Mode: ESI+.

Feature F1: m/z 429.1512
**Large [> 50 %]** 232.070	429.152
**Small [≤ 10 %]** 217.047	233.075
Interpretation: Tentatively COc1cc(C(O)C(CO)Oc2c(OC)cc(C=CCO)cc2OC)ccc1O (C21H26O8, [M+Na]+). It comes off at 3.3 min.
Ranked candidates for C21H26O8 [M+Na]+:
COc1cc(C(O)C(CO)Oc2c(OC)cc(C=CCO)cc2OC)ccc1O: 0.60
COc1ccc(C(O)C(CO)Oc2c(OC)cc(C=CCO)cc2OC)cc1O: 0.04
something else: 0.36
Fragment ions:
429.152 C21H26NaO8+ precursor
232.070 C11H13NaO4+•
217.047 C10H10NaO4+

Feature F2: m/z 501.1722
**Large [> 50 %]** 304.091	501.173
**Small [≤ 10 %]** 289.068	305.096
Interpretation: Ion formula probably C24H30NaO10+. It comes off at 3.0 min.
Fragment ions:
501.173 C24H30NaO10+ precursor
304.091 C14H17NaO6+•
289.068 C13H14NaO6+

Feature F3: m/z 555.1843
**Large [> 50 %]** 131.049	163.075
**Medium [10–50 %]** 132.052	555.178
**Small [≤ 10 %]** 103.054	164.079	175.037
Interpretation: Tentative formulas, best first: C28H28N4NaO7+ (79% of fragment height). It comes off at 2.9 min.

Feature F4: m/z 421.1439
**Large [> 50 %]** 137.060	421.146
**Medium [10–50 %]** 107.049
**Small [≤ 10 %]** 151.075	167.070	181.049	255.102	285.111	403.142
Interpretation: Fragments with one fitting formula: 167.070 C9H11O3+, 137.060 C8H9O2+, 107.049 C7H7O+. It comes off at 3.1 min.

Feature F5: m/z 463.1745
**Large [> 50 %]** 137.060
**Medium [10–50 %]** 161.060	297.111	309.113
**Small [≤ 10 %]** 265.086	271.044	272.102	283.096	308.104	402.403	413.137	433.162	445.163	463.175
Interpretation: Ion formula probably C27H27O7+. This ion alone may not settle the call. It comes off at 2.7 min.
Fragment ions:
463.175 C27H27O7+ precursor
445.163 C27H25O6+ (loss of H2O)
413.137 C26H21O5+ (loss of CH6O2)
297.111 C18H17O4+ (loss of C9H10O3)
283.096 C17H15O4+ (loss of C10H12O3)
265.086 C17H13O3+ (loss of C10H14O4)
161.060 C10H9O2+
137.060 C8H9O2+

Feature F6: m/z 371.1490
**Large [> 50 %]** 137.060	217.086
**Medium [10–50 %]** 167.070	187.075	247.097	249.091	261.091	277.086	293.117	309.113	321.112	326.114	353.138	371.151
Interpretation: [M+H-H2O]+ of C21H24O7; probably Medioresil, COc1cc(C2OCC3C(c4cc(OC)c(O)c(OC)c4)OCC23)ccc1O or a near isomer. It comes off at 2.7 min.
Ranked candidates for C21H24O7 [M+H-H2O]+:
Medioresil, COc1cc(C2OCC3C(c4cc(OC)c(O)c(OC)c4)OCC23)ccc1O: 0.32
something else: 0.68
Fragment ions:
371.151 C21H23O6+ precursor
353.138 C21H21O5+ (loss of H2O)
326.114 C19H18O5+•
321.112 C20H17O4+ (loss of CH6O2)
309.113 C19H17O4+ (loss of C2H6O2)
293.117 C19H17O3+ (loss of C2H6O3)
277.086 C18H13O3+ (loss of C3H10O3)
261.091 C18H13O2+ (loss of C3H10O4)
249.091 C17H13O2+ (loss of C4H10O4)
247.097 C14H15O4+ (loss of C7H8O2)
217.086 C13H13O3+ (loss of C8H10O3)
187.075 C12H11O2+ (loss of C9H12O4)
167.070 C9H11O3+
137.060 C8H9O2+

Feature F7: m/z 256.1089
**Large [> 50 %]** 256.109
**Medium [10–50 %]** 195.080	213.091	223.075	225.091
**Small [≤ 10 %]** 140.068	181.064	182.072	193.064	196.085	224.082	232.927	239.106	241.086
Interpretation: Likely calcium adduct ion: CaC10H20N2O3+. It comes off at 3.1 min.

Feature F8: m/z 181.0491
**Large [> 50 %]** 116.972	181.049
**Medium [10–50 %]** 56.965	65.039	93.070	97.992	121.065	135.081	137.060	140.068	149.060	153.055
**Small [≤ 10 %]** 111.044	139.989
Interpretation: The ion is C9H9O4+. It comes off at 2.4 min.

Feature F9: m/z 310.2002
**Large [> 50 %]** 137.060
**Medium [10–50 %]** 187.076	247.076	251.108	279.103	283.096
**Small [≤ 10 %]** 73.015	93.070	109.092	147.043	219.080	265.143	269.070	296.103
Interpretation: Ion formula probably C17H28NO4+. Much of the strong signal is not assigned to this ion. It comes off at 2.9 min.

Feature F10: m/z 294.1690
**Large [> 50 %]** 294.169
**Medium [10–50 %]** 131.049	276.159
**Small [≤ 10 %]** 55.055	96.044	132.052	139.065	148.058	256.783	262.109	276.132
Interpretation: Ion formula probably C16H24NO4+. It comes off at 2.9 min.
Fragment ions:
294.169 C16H24NO4+ precursor
276.159 C16H22NO3+ (loss of H2O)
131.049 C9H7O+ (loss of C7H17NO3)
96.044 C5H6NO+ (loss of C11H18O3)
55.055 C4H7+

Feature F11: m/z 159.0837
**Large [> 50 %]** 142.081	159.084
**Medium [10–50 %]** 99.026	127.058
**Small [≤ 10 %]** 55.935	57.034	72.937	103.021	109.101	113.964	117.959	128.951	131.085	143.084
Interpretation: Ion formula probably C8H15OS+. It comes off at 3.0 min.
Ranked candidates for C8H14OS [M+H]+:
1-oxido-4-propan-2-ylidenethian-1-ium, CC(C)=C1CC[S+]([O-])CC1: 0.10
something else: 0.90
Fragment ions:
159.084 C8H15OS+ precursor
127.058 C7H11S+ (loss of CH4O)
109.101 C8H13+ (loss of H2OS)
103.021 C4H7OS+ (loss of C4H8)
99.026 C5H7S+ (loss of C3H8O)
57.034 C3H5O+ (loss of C5H10S)

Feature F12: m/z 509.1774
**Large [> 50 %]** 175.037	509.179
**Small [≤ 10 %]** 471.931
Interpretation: Tentative formulas, best first: C26H30NaO9+ (57% of fragment height). It comes off at 2.6 min.

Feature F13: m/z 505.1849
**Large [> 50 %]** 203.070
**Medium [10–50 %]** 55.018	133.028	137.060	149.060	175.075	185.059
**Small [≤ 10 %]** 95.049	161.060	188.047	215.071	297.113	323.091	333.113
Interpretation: Ion formula probably C29H29O8+. This ion alone may not settle the call. It comes off at 3.3 min.
Fragment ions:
333.113 C21H17O4+ (loss of C8H12O4)
323.091 C19H15O5+ (loss of C10H14O3)
297.113 C18H17O4+
215.071 C13H11O3+
203.070 C12H11O3+
185.059 C12H9O2+
175.075 C11H11O2+
161.060 C10H9O2+
149.060 C9H9O2+
137.060 C8H9O2+
133.028 C8H5O2+
95.049 C6H7O+
55.018 C3H3O+

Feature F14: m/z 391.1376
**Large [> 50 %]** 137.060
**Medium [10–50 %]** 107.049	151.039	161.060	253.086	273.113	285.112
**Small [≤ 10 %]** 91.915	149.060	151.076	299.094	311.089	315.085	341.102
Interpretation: C20H23O8+; most likely C20H22O8 as [M+H]+. No structure assigned. It comes off at 3.1 min.
Ranked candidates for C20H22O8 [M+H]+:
COc1cc(C2Oc3c(OC)cc(C(=O)C(O)CO)cc3C2CO)ccc1O: 0.14
something else: 0.86
Fragment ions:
341.102 C19H17O6+ (loss of CH6O2)
285.112 C17H17O4+ (loss of C3H6O4)
253.086 C16H13O3+ (loss of C4H10O5)
161.060 C10H9O2+
151.076 C9H11O2+
151.039 C8H7O3+
149.060 C9H9O2+
137.060 C8H9O2+
107.049 C7H7O+

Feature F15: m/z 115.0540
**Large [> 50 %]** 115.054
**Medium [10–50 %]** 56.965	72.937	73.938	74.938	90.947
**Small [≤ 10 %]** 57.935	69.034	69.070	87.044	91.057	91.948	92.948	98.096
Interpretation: The ion is C9H7+. This ion alone may not settle the call. It comes off at 2.7 min.

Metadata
Instrument: Q Exactive
Preparation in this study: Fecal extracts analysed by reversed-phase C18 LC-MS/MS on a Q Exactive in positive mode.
This injection: run type: medium control
Study: ONR Primary - Rat - fecal
Repository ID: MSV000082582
